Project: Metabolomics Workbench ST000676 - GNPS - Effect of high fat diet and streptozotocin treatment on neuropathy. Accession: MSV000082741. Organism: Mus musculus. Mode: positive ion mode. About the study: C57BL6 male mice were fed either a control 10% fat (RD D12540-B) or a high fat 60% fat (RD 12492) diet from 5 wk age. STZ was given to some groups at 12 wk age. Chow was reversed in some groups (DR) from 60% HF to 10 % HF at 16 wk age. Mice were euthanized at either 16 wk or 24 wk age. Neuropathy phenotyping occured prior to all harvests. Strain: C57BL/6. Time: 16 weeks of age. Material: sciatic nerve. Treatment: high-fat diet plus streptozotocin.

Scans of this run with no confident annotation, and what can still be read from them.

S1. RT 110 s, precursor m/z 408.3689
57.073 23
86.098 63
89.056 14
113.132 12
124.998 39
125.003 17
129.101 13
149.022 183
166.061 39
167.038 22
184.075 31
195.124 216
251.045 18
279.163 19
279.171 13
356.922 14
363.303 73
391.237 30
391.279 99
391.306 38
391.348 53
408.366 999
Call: Ion formula probably C22H50NO5+. This spectrum alone may not be enough to confirm it.

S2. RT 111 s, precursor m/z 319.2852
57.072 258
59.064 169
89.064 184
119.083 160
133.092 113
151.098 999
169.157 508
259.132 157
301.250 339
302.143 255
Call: Ion C18H39O4+, likely [M+H]+ of C18H38O4; structure open.

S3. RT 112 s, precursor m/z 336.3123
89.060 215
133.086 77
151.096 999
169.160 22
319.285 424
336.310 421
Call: Likely Triethylene Glycol Monododecyl Ether, CCCCCCCCCCCCOCCOCCOCCO or a close isomer (C18H38O4, [M+NH4]+). Likely class: Organooxygen compounds.
Structure candidates for C18H38O4 [M+NH4]+, most likely first: Triethylene Glycol Monododecyl Ether, CCCCCCCCCCCCOCCOCCOCCO 0.80 | 2-[2-[2-(10-methylundecoxy)ethoxy]ethoxy]ethanol, CC(C)CCCCCCCCCOCCOCCOCCO 0.03 | none of these 0.17
Assigned peaks: m/z 336.310 precursor | m/z 319.285 C18H39O4+ (loss of NH3) | m/z 151.096 C6H15O4+ (loss of C12H27N)

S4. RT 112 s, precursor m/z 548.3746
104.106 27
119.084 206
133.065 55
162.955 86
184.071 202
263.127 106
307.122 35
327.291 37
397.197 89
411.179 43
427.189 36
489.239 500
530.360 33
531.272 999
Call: Ion formula probably C28H55NO7P+. A better scan would help confirm this.

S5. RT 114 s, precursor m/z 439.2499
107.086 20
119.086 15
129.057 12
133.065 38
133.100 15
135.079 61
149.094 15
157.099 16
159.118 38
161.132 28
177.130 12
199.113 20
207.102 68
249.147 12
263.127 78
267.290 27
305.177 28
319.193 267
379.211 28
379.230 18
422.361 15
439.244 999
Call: Fragments with one fitting formula: 161.132 C12H17+, 119.086 C9H11+, 107.086 C8H11+. No confident formula. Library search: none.

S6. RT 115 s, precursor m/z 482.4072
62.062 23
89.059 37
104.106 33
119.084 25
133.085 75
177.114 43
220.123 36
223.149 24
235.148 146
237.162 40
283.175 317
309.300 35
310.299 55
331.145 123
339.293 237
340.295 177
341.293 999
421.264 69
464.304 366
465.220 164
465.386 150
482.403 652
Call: Ion formula probably C25H56NO7+. A better scan would help confirm this.

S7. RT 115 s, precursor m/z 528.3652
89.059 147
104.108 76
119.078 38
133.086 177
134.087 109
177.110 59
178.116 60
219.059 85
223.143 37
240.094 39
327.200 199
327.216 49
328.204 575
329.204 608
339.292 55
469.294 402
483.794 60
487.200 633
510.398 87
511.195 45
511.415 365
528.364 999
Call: Fragments with one fitting formula: 104.108 C5H14NO+, 89.059 C4H9O2+. Possible markers: 89.059 (polyethylene glycol unit). No confident formula. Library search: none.

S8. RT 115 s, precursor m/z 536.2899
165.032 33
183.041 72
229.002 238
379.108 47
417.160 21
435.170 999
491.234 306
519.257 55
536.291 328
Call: Ranked ion formulas (unconfirmed): C25H48NO7P2+ (score 0.41, explains 77%). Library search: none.
